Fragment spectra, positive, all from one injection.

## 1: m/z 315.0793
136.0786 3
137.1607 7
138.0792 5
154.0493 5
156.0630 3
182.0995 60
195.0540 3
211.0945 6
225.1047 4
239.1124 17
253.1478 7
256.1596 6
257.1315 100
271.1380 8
Tentative composition C10H16N2NaO8+. A better scan would help confirm this. Some main peaks are unassigned, so the spectrum may be mixed. Retention time: 281 s.

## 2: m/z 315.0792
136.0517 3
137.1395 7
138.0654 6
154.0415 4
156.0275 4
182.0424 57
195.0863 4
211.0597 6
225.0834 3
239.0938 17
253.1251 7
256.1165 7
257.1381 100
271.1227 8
Tentative composition C10H16N2NaO8+. A better scan would help confirm this. Some main peaks are unassigned, so the spectrum may be mixed. Retention time: 282 s.

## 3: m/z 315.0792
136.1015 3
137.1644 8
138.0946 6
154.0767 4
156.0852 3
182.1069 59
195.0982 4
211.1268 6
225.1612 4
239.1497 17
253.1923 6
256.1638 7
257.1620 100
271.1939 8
Tentative composition C10H16N2NaO8+. A better scan would help confirm this. Some main peaks are unassigned, so the spectrum may be mixed. Retention time: 283 s.

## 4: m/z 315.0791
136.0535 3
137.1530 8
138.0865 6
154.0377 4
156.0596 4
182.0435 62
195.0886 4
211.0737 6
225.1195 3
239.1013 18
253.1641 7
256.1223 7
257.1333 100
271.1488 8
Tentative composition C10H16N2NaO8+. Some main peaks are unassigned, so the spectrum may be mixed. Retention time: 284 s.

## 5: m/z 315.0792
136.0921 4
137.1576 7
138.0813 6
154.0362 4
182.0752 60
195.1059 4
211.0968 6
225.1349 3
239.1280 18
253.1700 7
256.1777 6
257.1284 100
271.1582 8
Tentative composition C10H16N2NaO8+. A better scan would help confirm this. Some main peaks are unassigned, so the spectrum may be mixed. Retention time: 285 s.

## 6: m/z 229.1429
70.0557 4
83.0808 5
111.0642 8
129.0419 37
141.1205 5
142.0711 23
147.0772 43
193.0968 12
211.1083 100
Tentative composition C12H21O4+. A better scan would help confirm this. Some main peaks are unassigned, so the spectrum may be mixed. Retention time: 285 s.

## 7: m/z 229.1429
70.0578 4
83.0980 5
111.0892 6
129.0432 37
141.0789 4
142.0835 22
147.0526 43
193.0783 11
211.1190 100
The ion is C12H21O4+. A better scan would help confirm this. Some main peaks are unassigned, so the spectrum may be mixed. Retention time: 286 s.

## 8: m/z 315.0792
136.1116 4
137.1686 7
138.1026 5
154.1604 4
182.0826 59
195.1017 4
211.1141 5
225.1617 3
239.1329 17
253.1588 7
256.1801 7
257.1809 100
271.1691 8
Tentative composition C10H16N2NaO8+. A better scan would help confirm this. Some main peaks are unassigned, so the spectrum may be mixed. Retention time: 286 s.

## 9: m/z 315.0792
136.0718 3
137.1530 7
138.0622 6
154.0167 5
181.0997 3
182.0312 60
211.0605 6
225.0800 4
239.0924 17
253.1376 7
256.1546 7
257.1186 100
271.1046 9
Tentative composition C10H16N2NaO8+. A better scan would help confirm this. Some main peaks are unassigned, so the spectrum may be mixed. Retention time: 287 s.

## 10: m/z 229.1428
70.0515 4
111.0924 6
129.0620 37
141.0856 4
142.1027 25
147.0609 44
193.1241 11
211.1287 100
Tentative composition C12H21O4+. A better scan would help confirm this. Retention time: 287 s.

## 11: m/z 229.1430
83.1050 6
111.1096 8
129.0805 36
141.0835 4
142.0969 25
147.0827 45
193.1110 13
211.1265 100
Tentative composition C12H21O4+. A better scan would help confirm this. Some main peaks are unassigned, so the spectrum may be mixed. Retention time: 288 s.

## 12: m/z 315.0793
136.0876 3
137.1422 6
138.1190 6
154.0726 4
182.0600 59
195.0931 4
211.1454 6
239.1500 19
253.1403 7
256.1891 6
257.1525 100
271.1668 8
Tentative composition C10H16N2NaO8+. A better scan would help confirm this. Some main peaks are unassigned, so the spectrum may be mixed. Retention time: 288 s.

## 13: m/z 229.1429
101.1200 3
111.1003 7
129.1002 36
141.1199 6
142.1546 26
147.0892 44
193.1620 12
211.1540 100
Tentative composition C12H21O4+. A better scan would help confirm this. Some main peaks are unassigned, so the spectrum may be mixed. Retention time: 289 s.

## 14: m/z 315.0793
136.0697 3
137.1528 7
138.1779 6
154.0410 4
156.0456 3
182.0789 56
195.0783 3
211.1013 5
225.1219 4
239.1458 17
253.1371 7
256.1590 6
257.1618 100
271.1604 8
Tentative composition C10H16N2NaO8+. A better scan would help confirm this. Some main peaks are unassigned, so the spectrum may be mixed. Retention time: 289 s.

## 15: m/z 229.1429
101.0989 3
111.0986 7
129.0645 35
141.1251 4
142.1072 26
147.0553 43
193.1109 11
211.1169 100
The ion is C12H21O4+. A better scan would help confirm this. Some main peaks are unassigned, so the spectrum may be mixed. Retention time: 290 s.

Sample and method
Source: Homo sapiens
Acquired on: LTQ Orbitrap Velos (Thermo Scientific)
Preparation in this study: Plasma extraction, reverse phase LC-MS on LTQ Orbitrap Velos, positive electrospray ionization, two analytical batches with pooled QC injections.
Material: maternal plasma
Project: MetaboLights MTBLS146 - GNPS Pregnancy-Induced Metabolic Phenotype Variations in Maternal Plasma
